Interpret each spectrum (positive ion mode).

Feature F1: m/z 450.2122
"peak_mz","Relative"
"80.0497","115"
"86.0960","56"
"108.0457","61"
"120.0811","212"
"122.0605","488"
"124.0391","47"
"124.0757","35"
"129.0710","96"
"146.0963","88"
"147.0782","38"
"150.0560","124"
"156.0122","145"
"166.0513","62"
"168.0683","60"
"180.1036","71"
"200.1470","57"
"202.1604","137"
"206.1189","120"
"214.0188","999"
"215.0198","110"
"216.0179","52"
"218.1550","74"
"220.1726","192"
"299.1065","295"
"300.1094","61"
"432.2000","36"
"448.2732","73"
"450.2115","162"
Small ions: 146.0963 C10H12N+, 86.0960 C5H12N+, 80.0497 C5H6N+. Formula: undetermined. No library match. It comes off at 3.9 min.

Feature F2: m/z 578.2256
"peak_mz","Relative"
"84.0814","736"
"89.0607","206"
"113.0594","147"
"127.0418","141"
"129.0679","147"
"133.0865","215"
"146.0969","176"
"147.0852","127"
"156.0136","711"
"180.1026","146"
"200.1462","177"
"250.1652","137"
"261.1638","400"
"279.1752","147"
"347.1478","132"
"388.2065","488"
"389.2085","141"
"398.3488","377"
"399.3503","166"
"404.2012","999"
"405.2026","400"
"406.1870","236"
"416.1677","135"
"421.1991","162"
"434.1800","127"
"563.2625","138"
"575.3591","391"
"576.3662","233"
Small ions: 113.0594 C6H9O2+. Formula: undetermined. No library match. It comes off at 4.0 min.

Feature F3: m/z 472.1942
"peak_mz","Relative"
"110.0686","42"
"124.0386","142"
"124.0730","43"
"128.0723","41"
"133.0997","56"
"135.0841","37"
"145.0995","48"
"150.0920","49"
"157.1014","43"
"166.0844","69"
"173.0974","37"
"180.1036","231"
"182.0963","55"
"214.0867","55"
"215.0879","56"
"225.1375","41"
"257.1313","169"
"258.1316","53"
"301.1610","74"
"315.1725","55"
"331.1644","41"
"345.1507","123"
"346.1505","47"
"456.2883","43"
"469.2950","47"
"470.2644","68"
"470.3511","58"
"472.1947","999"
Small ions: 145.0995 C11H13+, 133.0997 C10H13+. Formula: undetermined. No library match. It comes off at 4.2 min.

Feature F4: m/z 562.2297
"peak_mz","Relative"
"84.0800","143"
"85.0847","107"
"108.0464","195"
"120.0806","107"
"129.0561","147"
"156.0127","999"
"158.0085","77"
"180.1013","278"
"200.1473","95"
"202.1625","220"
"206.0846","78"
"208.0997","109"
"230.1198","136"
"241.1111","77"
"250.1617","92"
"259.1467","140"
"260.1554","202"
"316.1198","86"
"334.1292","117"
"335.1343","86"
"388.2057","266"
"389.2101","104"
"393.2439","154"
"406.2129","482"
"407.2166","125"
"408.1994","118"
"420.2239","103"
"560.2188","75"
Small ions: 120.0806 C8H10N+, 84.0800 C5H10N+. Formula: undetermined. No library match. It comes off at 4.2 min.

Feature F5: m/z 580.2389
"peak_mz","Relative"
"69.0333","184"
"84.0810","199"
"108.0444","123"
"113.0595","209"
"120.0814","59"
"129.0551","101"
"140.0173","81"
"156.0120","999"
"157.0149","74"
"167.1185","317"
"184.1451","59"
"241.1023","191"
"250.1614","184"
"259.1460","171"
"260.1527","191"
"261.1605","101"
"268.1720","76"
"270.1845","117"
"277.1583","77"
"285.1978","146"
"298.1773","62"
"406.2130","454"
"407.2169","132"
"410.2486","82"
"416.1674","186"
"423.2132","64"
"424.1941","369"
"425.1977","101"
Small ions: 113.0595 C6H9O2+, 108.0444 C6H6NO+, 84.0810 C5H10N+. Commonly read as 84.0810 (lysine or pipecolate immonium), though other structures fit. Formula: undetermined. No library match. It comes off at 4.3 min.

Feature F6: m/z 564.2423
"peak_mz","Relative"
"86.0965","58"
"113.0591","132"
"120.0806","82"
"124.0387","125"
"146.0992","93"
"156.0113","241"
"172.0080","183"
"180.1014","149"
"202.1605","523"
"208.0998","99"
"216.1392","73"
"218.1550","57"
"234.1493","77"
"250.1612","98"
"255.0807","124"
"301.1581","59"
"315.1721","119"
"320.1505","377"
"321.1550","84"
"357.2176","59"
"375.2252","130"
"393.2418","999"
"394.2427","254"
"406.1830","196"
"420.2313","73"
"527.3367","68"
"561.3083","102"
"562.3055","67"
Small ions: 124.0387 C6H6NO2+, 120.0806 C8H10N+, 86.0965 C5H12N+. Formula: undetermined. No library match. It comes off at 4.3 min.

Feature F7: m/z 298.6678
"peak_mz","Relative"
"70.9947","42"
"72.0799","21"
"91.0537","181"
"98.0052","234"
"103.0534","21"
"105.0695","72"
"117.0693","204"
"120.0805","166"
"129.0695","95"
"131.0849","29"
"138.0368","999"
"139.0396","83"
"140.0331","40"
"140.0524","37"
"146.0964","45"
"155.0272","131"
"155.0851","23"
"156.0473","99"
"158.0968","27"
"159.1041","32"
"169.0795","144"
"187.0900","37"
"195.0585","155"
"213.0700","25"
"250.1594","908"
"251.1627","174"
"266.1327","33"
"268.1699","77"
Small ions: 91.0537 C7H7+. Commonly read as 91.0537 (benzyl or tropylium), though other structures fit. Formula: undetermined. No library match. It comes off at 4.3 min.

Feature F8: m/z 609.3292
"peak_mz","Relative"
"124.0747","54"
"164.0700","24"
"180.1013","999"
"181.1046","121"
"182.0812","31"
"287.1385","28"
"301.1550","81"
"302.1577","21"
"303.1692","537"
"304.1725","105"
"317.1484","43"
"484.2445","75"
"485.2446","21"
C33H45N4O7+; most likely C33H44N4O7 as [M+H]+. No structure assigned. Likely class: Tetrapyrroles and derivatives. Confidence 0.87. It comes off at 4.4 min.
Chance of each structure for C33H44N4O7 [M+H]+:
CCC1=C(C)C(Cc2[nH]c(Cc3[nH]c(CC4NC(=O)C(C)=C4CCO)c(C)c3CCC(=O)O)c(CCC(=O)O)c2C)NC1=O 0.30
CC=C1C(=O)NC(Cc2[nH]c(Cc3[nH]c(=CC4NC(=O)C(C)C4CC)c(=CO)c3CCC(=O)O)c(CCC(=O)O)c2C)C1C 0.04
CCC1C(=O)NC(Cc2[nH]c(Cc3[nH]c(C=C4NC(=O)C(C)C4CC)c(C)c3CCC(=O)O)c(CCC(=O)O)c2C)C1=CO 0.04
not listed 0.62
Assigned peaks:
m/z 484.2445 C31H34NO4+
m/z 303.1692 C17H23N2O3+
m/z 301.1550 C22H21O+
m/z 180.1013 C10H14NO2+
m/z 124.0747 C7H10NO+

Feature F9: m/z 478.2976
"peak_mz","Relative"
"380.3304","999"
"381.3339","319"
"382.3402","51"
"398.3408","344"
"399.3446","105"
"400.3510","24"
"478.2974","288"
Best ion formula, uncertain: C27H44NO4S+. Likely class: Steroids and steroid derivatives. Confidence 0.63. It comes off at 4.4 min.
Assigned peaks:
m/z 478.2974 C27H44NO4S+ (precursor)
m/z 398.3408 C27H44NO+ loss of SO3
m/z 380.3304 C27H42N+ loss of H2O4S

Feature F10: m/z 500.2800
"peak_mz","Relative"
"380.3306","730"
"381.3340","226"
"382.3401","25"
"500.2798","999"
Best ion formula, uncertain: C27H43NNaO4S+. It comes off at 4.4 min.

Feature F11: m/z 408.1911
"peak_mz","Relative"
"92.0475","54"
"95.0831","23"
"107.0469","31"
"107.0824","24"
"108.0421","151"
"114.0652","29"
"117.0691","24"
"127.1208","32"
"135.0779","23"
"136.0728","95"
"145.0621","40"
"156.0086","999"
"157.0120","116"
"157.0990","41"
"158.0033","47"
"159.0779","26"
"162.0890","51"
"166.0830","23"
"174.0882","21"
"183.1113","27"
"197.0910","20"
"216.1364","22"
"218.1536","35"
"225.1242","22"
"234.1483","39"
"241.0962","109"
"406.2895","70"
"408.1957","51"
Best ion formula, uncertain: C20H30N3O4S+. This scan alone may not settle the call. It comes off at 4.5 min.

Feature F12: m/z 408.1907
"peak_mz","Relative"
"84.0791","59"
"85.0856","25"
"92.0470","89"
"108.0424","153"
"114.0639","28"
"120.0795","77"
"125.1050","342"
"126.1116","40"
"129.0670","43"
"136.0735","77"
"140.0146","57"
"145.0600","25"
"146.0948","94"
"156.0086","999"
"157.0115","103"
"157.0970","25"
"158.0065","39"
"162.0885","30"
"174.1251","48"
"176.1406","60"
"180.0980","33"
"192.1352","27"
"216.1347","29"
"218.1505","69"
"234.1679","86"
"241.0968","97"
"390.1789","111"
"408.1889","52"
Best ion formula, uncertain: C20H30N3O4S+. This scan alone may not settle the call. It comes off at 4.6 min.

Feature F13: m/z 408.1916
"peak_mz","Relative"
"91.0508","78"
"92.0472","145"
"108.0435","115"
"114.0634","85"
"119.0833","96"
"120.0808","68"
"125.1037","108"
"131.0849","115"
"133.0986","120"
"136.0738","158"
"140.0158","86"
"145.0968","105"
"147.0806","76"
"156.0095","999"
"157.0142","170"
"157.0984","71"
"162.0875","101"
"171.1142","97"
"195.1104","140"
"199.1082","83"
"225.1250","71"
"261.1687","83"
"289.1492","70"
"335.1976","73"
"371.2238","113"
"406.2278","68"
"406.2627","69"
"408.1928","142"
[M+H]+ of C20H29N3O4S; best candidate, uncertain: CC(C)(O)CN(CC(O)C(N)Cc1ccccc1)S(=O)(=O)c1ccc(N)cc1. Likely class: Benzene and substituted derivatives. This scan alone may not settle the call. Confidence 0.52. It comes off at 4.6 min.
Chance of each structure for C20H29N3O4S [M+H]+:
CC(C)(O)CN(CC(O)C(N)Cc1ccccc1)S(=O)(=O)c1ccc(N)cc1 0.52
not listed 0.48
Assigned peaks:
m/z 408.1928 C20H30N3O4S+ (precursor)
m/z 195.1104 C10H15N2O2+
m/z 171.1142 C13H15+
m/z 156.0095 C6H6NO2S+
m/z 145.0968 C6H13N2O2+
m/z 140.0158 C6H6NOS+
m/z 136.0738 C8H10NO+
m/z 131.0849 C10H11+
m/z 120.0808 C8H10N+
m/z 119.0833 C9H11+
m/z 108.0435 C6H6NO+

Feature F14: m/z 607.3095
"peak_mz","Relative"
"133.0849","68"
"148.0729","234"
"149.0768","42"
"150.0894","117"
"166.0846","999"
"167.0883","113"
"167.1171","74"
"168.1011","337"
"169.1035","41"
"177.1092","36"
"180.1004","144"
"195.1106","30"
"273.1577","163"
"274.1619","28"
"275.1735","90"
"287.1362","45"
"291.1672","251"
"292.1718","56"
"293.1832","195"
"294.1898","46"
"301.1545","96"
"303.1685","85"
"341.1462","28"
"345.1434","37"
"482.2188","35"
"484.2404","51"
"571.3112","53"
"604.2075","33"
Best ion formula, uncertain: C33H43N4O7+. Likely class: Tetrapyrroles and derivatives. Confidence 0.88. It comes off at 4.7 min.
Assigned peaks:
m/z 303.1685 C17H23N2O3+
m/z 294.1898 C13H28NO6+
m/z 293.1832 C16H25N2O3+
m/z 291.1672 C16H23N2O3+
m/z 287.1362 C16H19N2O3+
m/z 275.1735 C16H23N2O2+
m/z 273.1577 C16H21N2O2+
m/z 180.1004 C10H14NO2+
m/z 168.1011 C9H14NO2+
m/z 167.1171 C9H15N2O+
m/z 166.0846 C9H12NO2+
m/z 150.0894 C9H12NO+
m/z 148.0729 C7H8N4+•

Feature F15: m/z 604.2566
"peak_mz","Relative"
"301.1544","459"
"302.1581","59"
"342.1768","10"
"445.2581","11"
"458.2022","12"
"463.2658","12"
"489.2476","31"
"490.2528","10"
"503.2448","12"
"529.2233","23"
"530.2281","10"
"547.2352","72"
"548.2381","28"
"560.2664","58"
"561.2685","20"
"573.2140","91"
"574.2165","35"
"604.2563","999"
Mass differences fit CH5N to 573.2140, CO2 to 560.2664. Candidate ion formulas, none certain: C31H44NO7P2+, score 0.25. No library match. It comes off at 4.8 min.

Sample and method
Source: Homo sapiens
Instrument: maXis
Preparation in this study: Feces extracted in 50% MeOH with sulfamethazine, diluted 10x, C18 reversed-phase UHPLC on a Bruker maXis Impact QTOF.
Material: feces
Extract: 50% methanol
Method: C18 RP-UHPLC, Bruker maXis Impact
Clinical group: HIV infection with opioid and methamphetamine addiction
Treatment: no buffer
Study: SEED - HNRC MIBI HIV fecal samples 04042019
